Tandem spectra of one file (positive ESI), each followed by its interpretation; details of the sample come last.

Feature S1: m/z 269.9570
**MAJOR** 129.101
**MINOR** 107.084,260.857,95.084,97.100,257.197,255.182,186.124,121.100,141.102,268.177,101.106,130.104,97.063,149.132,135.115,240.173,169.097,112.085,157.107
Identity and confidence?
No annotation. Eluted at 5.8 min.

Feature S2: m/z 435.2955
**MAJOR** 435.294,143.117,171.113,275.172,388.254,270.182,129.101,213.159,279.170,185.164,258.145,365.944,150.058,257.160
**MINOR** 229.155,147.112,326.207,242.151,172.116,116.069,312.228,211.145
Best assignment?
Small ions: 116.069 C5H10NO2+. Eluted at 5.9 min.

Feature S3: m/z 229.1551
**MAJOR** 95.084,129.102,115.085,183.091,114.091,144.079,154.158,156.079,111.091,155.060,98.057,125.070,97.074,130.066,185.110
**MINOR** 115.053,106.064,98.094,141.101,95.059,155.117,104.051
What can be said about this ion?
Small ions: 154.158 C10H20N+, 115.085 C5H11N2O+, 111.091 C6H11N2+. Ranked ion formulas (unconfirmed): C11H21N2O3+, score 0.09. Eluted at 5.9 min.

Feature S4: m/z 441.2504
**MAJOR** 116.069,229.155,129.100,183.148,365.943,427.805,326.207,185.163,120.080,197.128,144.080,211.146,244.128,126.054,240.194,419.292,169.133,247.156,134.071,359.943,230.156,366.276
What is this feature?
Small ions: 116.069 C5H10NO2+. Ranked ion formulas (unconfirmed): C29H33N2O2+, score 0.09. Eluted at 5.9 min.

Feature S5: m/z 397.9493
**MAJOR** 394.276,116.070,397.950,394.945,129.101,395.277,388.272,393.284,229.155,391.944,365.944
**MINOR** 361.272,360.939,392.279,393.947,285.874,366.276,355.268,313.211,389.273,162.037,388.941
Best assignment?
Small ions: 116.070 C5H10NO2+. Eluted at 5.9 min.

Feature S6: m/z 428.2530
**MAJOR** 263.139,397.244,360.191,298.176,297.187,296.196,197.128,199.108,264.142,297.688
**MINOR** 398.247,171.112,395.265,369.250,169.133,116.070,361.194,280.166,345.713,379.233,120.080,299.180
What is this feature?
Mass differences fit C5H8 to 360.191. Small ions: 116.070 C5H10NO2+. Eluted at 6.0 min.

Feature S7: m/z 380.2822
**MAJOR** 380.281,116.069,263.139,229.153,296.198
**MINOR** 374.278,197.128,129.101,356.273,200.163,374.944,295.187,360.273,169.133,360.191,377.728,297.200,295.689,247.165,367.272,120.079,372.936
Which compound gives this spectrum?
Mass differences fit HF to 360.273. Small ions: 116.069 C5H10NO2+. Eluted at 6.0 min.

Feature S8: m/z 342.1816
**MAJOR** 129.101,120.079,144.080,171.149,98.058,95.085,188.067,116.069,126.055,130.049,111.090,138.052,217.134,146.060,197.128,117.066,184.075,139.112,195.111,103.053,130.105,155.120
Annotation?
Small ions: 144.080 C10H10N+, 116.069 C5H10NO2+. Ranked ion formulas (unconfirmed): C16H28N3O3S+, score 0.25. Eluted at 6.1 min.

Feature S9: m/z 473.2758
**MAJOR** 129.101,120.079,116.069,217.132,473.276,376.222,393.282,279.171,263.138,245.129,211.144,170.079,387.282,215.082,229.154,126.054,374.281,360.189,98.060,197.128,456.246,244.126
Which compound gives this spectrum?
Mass differences fit NH3 to 456.246. Small ions: 116.069 C5H10NO2+. Ranked ion formulas (unconfirmed): C22H41N4O5S+, score 0.27. Eluted at 6.2 min.

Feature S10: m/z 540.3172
**MAJOR** 326.206,229.155,342.180 [C19H24N3O3+],120.080,129.101,116.069 [C5H10NO2+],126.054 [C6H8NO2+],230.158,171.150 [C9H19N2O+],327.212,343.185,245.129,195.110 [C10H15N2O2+],148.062 [C6H6N5+],217.133 [C13H17N2O+],167.117 [C9H15N2O+],199.143 [C10H19N2O2+],197.130 [C15H17+],402.952,110.071 [C5H8N3+],102.054 [C4H8NO2+]
**MINOR** 396.952
What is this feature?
Ion formula probably C29H42N5O5+. (p = 0.65). Eluted at 6.2 min.

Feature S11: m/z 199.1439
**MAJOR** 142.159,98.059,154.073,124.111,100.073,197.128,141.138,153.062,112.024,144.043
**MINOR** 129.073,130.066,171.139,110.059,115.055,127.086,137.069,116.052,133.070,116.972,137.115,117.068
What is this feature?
Small ions: 141.138 C8H17N2+. Eluted at 6.2 min.

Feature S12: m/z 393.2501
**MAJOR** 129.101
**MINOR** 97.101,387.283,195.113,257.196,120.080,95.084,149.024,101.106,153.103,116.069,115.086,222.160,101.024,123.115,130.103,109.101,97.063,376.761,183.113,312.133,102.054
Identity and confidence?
Small ions: 116.069 C5H10NO2+, 115.086 C5H11N2O+, 101.106 C5H13N2+, 97.101 C7H13+. Ranked ion formulas (unconfirmed): C25H33N2O2+, score 0.33. Eluted at 6.2 min.

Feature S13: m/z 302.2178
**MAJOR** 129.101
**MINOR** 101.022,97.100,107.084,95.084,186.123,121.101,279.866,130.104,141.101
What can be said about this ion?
Small ions: 97.100 C7H13+. Eluted at 6.2 min.

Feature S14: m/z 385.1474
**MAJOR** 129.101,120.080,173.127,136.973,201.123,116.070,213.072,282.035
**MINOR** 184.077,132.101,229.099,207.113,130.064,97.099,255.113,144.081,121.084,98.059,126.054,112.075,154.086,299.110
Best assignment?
Small ions: 116.070 C5H10NO2+, 97.099 C7H13+. Ranked ion formulas (unconfirmed): C19H21N4O5+, score 0.16. Eluted at 6.3 min.

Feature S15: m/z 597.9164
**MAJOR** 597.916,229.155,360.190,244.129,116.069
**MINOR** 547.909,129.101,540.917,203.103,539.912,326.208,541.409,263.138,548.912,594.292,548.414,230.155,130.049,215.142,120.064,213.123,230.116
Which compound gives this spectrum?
Small ions: 120.064 C4H10NO3+, 116.069 C5H10NO2+. Eluted at 6.3 min.

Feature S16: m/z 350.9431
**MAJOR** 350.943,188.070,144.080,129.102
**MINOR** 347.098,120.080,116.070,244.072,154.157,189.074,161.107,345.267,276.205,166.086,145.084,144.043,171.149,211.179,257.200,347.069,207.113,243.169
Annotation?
Small ions: 116.070 C5H10NO2+. Eluted at 6.3 min.

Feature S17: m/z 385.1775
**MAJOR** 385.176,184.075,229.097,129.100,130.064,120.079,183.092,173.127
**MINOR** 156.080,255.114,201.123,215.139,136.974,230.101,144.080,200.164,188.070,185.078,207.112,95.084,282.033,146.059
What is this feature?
Ranked ion formulas (unconfirmed): C18H29N2O5S+, score 0.20; C21H25N2O5+, score 0.16. Eluted at 6.3 min.

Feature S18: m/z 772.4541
**MAJOR** 473.275,474.277,244.128
**MINOR** 201.124,376.222,120.080,245.129,229.154,173.129 [C8H17N2O2+],342.184,360.191,772.456 [C39H62N7O9+ (precursor)],572.342,126.054 [C6H8NO2+],279.171,441.252,770.457,217.134 [C13H17N2O+],215.139,230.114,310.212,147.075 [C5H11N2O3+]
Annotation?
C39H62N7O9+; most likely C39H61N7O9 as [M+H]+. No structure assigned. Likely class: Polypeptides. (p = 0.84). Eluted at 6.3 min.

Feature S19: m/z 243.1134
**MAJOR** 197.106 [C13H13N2+ loss of CH2O2],243.112 [C14H15N2O2+ (precursor)],105.069 [C8H9+],198.115,120.081,154.074,120.065,129.100,183.093,225.103,103.052 [C8H7+],98.059 [C5H8NO+]
**MINOR** 119.060 [C7H7N2+],184.099,105.044 [C6H5N2+],199.118,123.003,169.074 [C11H9N2+ loss of C3H6O2],155.075,106.073,129.071 [C10H9+],104.057
Identity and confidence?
Ion formula probably C14H15N2O2+. (p = 0.57). Eluted at 6.4 min.

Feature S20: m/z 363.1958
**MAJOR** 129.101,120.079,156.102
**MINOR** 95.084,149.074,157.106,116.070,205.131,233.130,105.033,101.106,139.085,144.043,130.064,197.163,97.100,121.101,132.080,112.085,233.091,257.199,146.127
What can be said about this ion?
Small ions: 146.127 C6H16N3O+, 116.070 C5H10NO2+, 101.106 C5H13N2+, 97.100 C7H13+. Eluted at 6.4 min.

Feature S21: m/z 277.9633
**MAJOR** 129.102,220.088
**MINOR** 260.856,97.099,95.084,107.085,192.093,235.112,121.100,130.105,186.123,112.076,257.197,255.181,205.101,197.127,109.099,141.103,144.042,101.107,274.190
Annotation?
Unknown. Eluted at 6.4 min.

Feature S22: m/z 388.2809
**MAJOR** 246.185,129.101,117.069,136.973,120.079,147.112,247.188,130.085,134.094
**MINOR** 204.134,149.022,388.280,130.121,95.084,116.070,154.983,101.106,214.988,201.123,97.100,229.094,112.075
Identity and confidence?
Small ions: 116.070 C5H10NO2+, 101.106 C5H13N2+, 97.100 C7H13+. Eluted at 6.4 min.

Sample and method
Organism or sample type: Photorhabdus or Xenorhabdus
Mass spectrometer: impact
Preparation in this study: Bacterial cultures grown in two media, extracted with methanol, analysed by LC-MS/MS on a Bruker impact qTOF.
Sample metadata: method: Bruker impact qTOF LC-MS/MS; material: bacterial culture extract; extract: methanol
Data set: PhotoXeno Thai screen
Repository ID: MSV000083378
